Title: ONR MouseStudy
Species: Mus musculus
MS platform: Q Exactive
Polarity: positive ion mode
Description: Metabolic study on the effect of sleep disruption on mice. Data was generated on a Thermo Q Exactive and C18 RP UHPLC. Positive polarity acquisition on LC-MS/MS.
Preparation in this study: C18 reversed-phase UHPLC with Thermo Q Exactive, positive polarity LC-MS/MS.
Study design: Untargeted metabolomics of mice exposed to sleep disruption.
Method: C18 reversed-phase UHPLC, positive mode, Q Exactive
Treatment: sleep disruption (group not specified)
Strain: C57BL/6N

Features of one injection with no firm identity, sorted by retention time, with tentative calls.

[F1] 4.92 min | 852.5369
86.0965 = 138 <C5H12N+>
104.1070 = 999 <C5H14NO+>
105.1103 = 39
146.9818 = 175 <C2H5NaO4P+>
335.2580 = 30
481.2326 = 315
482.2359 = 68
540.3059 = 252
541.3093 = 63
-> Tentative composition C44H80NNaO11P+. (p = 0.53)

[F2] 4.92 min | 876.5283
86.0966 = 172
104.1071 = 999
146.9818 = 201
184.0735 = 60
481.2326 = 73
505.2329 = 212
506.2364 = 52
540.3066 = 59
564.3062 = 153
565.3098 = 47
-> Low-mass fragments fit 104.1071 C5H14NO+, 86.0966 C5H12N+.

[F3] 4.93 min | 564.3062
86.0966 = 167 <C5H12N+>
104.1070 = 999 <C5H14NO+>
105.1104 = 49
146.9818 = 169 <C2H5NaO4P+>
505.2327 = 276 <C25H39NaO7P+>
506.2361 = 81
564.3056 = 41 <precursor>
-> A weak lead: LPC 20:5, C28H48NO7P, [M+Na]+. (p = 0.51)

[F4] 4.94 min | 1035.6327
60.0812 = 51 <C3H10N+>
86.0966 = 182 <C5H12N+>
104.1070 = 963 <C5H14NO+>
105.1104 = 40
124.9999 = 50 <C2H6O4P+>
184.0734 = 999 <C5H15NO4P+>
185.0770 = 38
500.3127 = 50 <C26H47NO6P+>
518.3242 = 284
519.3275 = 61
-> Probably LPC 18:3, C26H48NO7P, as [2M+H]+. This ion alone may not settle the call. (p = 0.76)

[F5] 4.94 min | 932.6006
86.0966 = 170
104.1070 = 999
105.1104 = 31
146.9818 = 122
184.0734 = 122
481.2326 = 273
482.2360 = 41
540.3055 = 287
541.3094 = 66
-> Low-mass fragments fit 104.1070 C5H14NO+, 86.0966 C5H12N+.

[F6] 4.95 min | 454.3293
60.0813 = 37
86.0965 = 101 <C5H12N+>
104.1070 = 999 <C5H14NO+>
105.1103 = 51
124.9998 = 56 <C2H6O4P+>
184.0734 = 135 <C5H15NO4P+>
454.3293 = 128 <precursor>
-> Probably LPC O-14:0, C22H48NO6P, as [M+H]+. (p = 0.81)

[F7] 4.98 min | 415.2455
67.0545 = 28 <C5H7+>
81.0701 = 37 <C6H9+>
93.0700 = 32 <C7H9+>
95.0855 = 33 <C7H11+>
105.0701 = 28 <C8H9+>
107.0857 = 27 <C8H11+>
109.1013 = 27 <C8H13+>
119.0856 = 166 <C9H11+>
184.0737 = 40 <C9H12O4+•>
415.2460 = 999 <precursor>
-> Tentative composition C25H35O5+. A better scan would help confirm this. (p = 0.71)

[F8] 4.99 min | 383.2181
59.0496 = 96 <C3H7O+>
67.0546 = 70 <C5H7+>
81.0701 = 84 <C6H9+>
93.0701 = 67 <C7H9+>
95.0854 = 69 <C7H11+>
103.0754 = 517 <C5H11O2+>
107.0855 = 76 <C8H11+>
109.1014 = 54 <C8H13+>
291.1940 = 64
383.2191 = 999 <precursor>
-> Tentative composition C22H32NaO4+. (p = 0.52)

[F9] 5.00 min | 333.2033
57.0704 = 43 <C4H9+>
69.0702 = 49 <C5H9+>
81.0701 = 54 <C6H9+>
83.0857 = 54 <C6H11+>
95.0856 = 51 <C7H11+>
97.1013 = 54 <C7H13+>
109.1012 = 40 <C8H13+>
149.0598 = 136 <C9H9O2+>
263.2367 = 39
333.2034 = 999 <precursor>
-> Tentative composition C18H30NaO4+. This ion alone may not settle the call. (p = 0.90)

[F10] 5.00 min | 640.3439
81.0700 = 219 <C6H9+>
122.0600 = 351 <C7H8NO+>
140.0704 = 263 <C7H10NO2+>
152.0708 = 191 <C8H10NO2+>
188.0917 = 640 <C8H14NO4+>
220.0372 = 186 <C7H11NO5P+>
337.2733 = 999 <C21H37O3+>
338.2763 = 224
538.2936 = 177 <C28H45NO7P+>
556.3039 = 234 <C28H47NO8P+>
-> Ion C29H55NO12P+, likely [M+H]+ of C29H54NO12P; structure open. (p = 0.89).
Candidates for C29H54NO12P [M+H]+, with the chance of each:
  CCCCCC=CCC=CCCCCCCCC(=O)OCC(O)COP(=O)(O)OCCNCC1(O)OCC(O)C(O)C1O (0.39)
  CCCCCC=CCC=CCCCCCCCC(=O)OC(CO)COP(=O)(O)OCCNCC1(O)OCC(O)C(O)C1O (0.27)
  Hexosyl LPE 18:2, CCCCCC=CCC=CCCCCCCCC(=O)OC(CO)COP(=O)(O)OCCNC1OC(CO)C(O)C(O)C1O (0.06)
  not listed (0.28)

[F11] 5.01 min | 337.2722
57.0340 = 195 <C3H5O+>
67.0546 = 463 <C5H7+>
69.0702 = 379 <C5H9+>
81.0700 = 691 <C6H9+>
83.0856 = 261 <C6H11+>
93.0699 = 215 <C7H9+>
95.0855 = 650 <C7H11+>
97.1012 = 195 <C7H13+>
109.1012 = 334 <C8H13+>
337.2740 = 999 <precursor>
-> Probably MG 18:2, C21H38O4, as [M+H-H2O]+. (p = 0.70)

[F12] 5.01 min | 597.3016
55.0548 = 63 <C4H7+>
67.0546 = 152 <C5H7+>
69.0702 = 140 <C5H9+>
81.0700 = 226 <C6H9+>
83.0856 = 92 <C6H11+>
93.0699 = 75 <C7H9+>
95.0855 = 209 <C7H11+>
109.1012 = 100 <C8H13+>
337.2733 = 999 <C21H37O3+>
338.2767 = 227
-> A weak lead: LPI 18:2, C27H49O12P, [M+H]+. (p = 0.64)

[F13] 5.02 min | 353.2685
67.0546 = 469 <C5H7+>
81.0700 = 662 <C6H9+>
93.0699 = 485 <C7H9+>
95.0855 = 652 <C7H11+>
107.0855 = 433 <C8H11+>
121.1011 = 441 <C9H13+>
135.1167 = 413 <C10H15+>
149.1324 = 372 <C11H17+>
243.2106 = 442 <C18H27+>
261.2209 = 999 <C18H29O+>
-> A weak lead: MG 18:3, C21H36O4, [M+H]+. (p = 0.57)

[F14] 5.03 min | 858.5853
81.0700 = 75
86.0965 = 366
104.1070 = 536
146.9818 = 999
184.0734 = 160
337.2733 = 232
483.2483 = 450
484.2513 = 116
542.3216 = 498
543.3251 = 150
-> Low-mass fragments fit 104.1070 C5H14NO+, 86.0965 C5H12N+, 81.0700 C6H9+.

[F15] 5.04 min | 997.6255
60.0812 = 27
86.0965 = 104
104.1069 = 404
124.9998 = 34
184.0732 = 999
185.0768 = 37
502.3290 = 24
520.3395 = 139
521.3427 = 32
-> Low-mass fragments fit 104.1069 C5H14NO+, 86.0965 C5H12N+.

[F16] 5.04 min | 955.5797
62.0605 = 250 <C2H8NO+>
81.0700 = 63 <C6H9+>
95.0855 = 62 <C7H11+>
104.1070 = 94 <C5H14NO+>
306.2784 = 999 <C20H36NO+>
307.2816 = 186
337.2733 = 700 <C21H37O3+>
338.2766 = 132
460.2822 = 149
478.2927 = 178
-> Ion C46H89N2O14P2+, likely [2M+H]+ of C23H44NO7P; structure open. This ion alone may not settle the call. (p = 0.78)

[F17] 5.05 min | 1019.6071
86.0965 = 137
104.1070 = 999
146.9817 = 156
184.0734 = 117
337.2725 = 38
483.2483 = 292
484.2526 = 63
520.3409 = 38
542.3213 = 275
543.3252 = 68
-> Low-mass fragments fit 104.1070 C5H14NO+, 86.0965 C5H12N+.

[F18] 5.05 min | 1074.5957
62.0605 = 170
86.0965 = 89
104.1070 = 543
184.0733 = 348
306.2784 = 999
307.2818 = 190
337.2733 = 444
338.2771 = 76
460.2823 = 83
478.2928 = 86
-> Low-mass fragments fit 104.1070 C5H14NO+, 86.0965 C5H12N+, 62.0605 C2H8NO+.

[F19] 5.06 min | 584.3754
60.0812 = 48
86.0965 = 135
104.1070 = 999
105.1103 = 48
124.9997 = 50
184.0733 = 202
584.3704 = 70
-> Low-mass fragments fit 104.1070 C5H14NO+, 86.0965 C5H12N+.

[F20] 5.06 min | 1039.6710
60.0812 = 43 <C3H10N+>
86.0965 = 156 <C5H12N+>
104.1069 = 918 <C5H14NO+>
105.1102 = 28
124.9997 = 45 <C2H6O4P+>
184.0732 = 999 <C5H15NO4P+>
185.0767 = 40
502.3287 = 51
520.3394 = 277
521.3427 = 64
-> Tentative composition C52H101N2O14P2+. (p = 0.84)

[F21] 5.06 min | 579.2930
67.0546 = 203 <C5H7+>
81.0700 = 283 <C6H9+>
95.0855 = 309 <C7H11+>
98.9842 = 401 <H4O4P+>
109.1012 = 167 <C8H13+>
155.0103 = 999 <C3H8O5P+>
245.2261 = 98 <C18H29+>
263.2366 = 166 <C18H31O+>
337.2733 = 449 <C21H37O3+>
338.2766 = 104
-> Tentative composition C27H48O11P+. (p = 0.81)

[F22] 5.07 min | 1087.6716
60.0812 = 57 <C3H10N+>
86.0965 = 190 <C5H12N+>
104.1069 = 962 <C5H14NO+>
105.1102 = 32
124.9997 = 57 <C2H6O4P+>
184.0732 = 999 <C5H15NO4P+>
185.0768 = 33
520.3394 = 132
521.3428 = 31
568.3395 = 96
-> Tentative composition C56H101N2O14P2+. (p = 0.59)

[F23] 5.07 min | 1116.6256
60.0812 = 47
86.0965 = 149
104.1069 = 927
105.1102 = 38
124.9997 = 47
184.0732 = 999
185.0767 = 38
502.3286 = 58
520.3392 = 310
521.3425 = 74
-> Low-mass fragments fit 104.1069 C5H14NO+, 86.0965 C5H12N+.

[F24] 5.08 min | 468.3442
60.0812 = 39
86.0965 = 99 <C5H12N+>
104.1069 = 999 <C5H14NO+>
105.1102 = 48
124.9998 = 54 <C2H6O4P+>
184.0733 = 137 <C5H15NO4P+>
468.3448 = 128 <precursor>
-> Probably LPC O-15:0, C23H50NO6P, as [M+H]+. (p = 0.84)

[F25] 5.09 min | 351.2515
71.0858 = 396 <C5H11+>
81.0700 = 438 <C6H9+>
93.0699 = 458 <C7H9+>
95.0855 = 391 <C7H11+>
107.0855 = 382 <C8H11+>
112.0756 = 999
121.1011 = 359 <C9H13+>
135.1167 = 357 <C10H15+>
179.1430 = 525 <C12H19O+>
351.2530 = 365 <precursor>
-> Ion formula C21H35O4+; adduct and structure open. (p = 1.00)

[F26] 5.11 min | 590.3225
81.0701 = 39
86.0965 = 152 <C5H12N+>
95.0857 = 43 <C7H11+>
104.1070 = 999 <C5H14NO+>
105.1101 = 49
146.9819 = 131 <C2H5NaO4P+>
184.0735 = 79
313.2729 = 144 <C19H37O3+>
531.2480 = 240 <C27H41NaO7P+>
532.2519 = 74
-> A weak lead: LPC 22:6, C30H50NO7P, [M+Na]+. (p = 0.68)

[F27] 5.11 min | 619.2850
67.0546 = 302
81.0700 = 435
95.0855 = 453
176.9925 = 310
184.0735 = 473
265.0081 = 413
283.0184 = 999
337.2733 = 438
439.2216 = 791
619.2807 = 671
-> Mass differences fit C6H12O6 to 439.2216. Low-mass fragments fit 95.0855 C7H11+, 81.0700 C6H9+, 67.0546 C5H7+.

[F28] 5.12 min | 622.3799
67.0546 = 238 <C5H7+>
81.0700 = 392 <C6H9+>
85.0285 = 288 <C4H5O2+>
95.0855 = 334 <C7H11+>
97.0284 = 724 <C5H5O2+>
99.0440 = 583 <C5H7O2+>
109.0283 = 275 <C6H5O2+>
127.0389 = 999 <C6H7O3+>
145.0495 = 346 <C6H9O4+>
263.2364 = 345 <C18H31O+>
-> Tentatively CCCCCC=CCC=CCCCCCCCC(=O)OCC1OC(OC2OC(CO)C(O)C(O)C2O)C(O)C(O)C1O or a related isomer (C30H52O12, [M+NH4]+). (p = 0.52).
Candidates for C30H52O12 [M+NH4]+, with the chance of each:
  CCCCCC=CCC=CCCCCCCCC(=O)OCC1(OC2OC(CO)C(O)C(O)C2O)OC(CO)C(O)C1O (0.06)
  CCCCCC=CCC=CCCCCCCCC(=O)OCC1OC(OC2(CO)OC(CO)C(O)C2O)C(O)C(O)C1O (0.06)
  CCCCCC=CCC=CCCCCCCCC(=O)OCC1OC(CO)(OC2OC(CO)C(O)C(O)C2O)C(O)C1O (0.03)
  CCCCCC=CCC=CCCCCCCCC(=O)OCC1OC(OC2OC(CO)C(O)C(O)C2O)C(O)C(O)C1O (0.03)
  not listed (0.82)

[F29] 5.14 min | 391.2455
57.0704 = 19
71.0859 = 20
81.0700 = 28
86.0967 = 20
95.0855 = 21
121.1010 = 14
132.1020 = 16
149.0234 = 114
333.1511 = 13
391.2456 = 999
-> Low-mass fragments fit 132.1020 C6H14NO2+, 121.1010 C9H13+, 95.0855 C7H11+, 86.0967 C5H12N+, 81.0700 C6H9+, 71.0859 C5H11+, 57.0704 C4H9+.

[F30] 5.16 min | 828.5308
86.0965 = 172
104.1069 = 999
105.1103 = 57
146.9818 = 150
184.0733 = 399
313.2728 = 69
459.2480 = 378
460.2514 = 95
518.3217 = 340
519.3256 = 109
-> Low-mass fragments fit 104.1069 C5H14NO+, 86.0965 C5H12N+.

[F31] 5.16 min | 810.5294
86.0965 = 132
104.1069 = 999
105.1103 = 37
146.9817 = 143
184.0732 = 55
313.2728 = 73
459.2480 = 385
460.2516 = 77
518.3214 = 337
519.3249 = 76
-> Low-mass fragments fit 104.1069 C5H14NO+, 86.0965 C5H12N+.

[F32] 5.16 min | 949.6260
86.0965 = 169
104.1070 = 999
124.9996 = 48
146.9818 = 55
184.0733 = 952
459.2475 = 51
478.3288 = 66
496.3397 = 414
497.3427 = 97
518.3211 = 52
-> Low-mass fragments fit 104.1070 C5H14NO+, 86.0965 C5H12N+.
